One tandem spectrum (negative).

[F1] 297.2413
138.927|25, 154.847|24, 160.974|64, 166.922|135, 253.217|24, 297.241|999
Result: Ion formula C18H33O3-; adduct and structure open. A better scan would help confirm this. RT = 22.5 min CE 25.

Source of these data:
Sample origin: Mus musculus
Instrument: Thermo Q Exactive Plus Orbitrap
Run details: treatment: high-fat diet; time: 16 weeks; material: liver; method: negative mode, reversed phase C18; genotype: LBP overexpression knock-in (LBP KI/KI); chromatography: Reversed phase; ACQUITY UPLC CSH C18 (100 x 2.1mm,1.7um)
Data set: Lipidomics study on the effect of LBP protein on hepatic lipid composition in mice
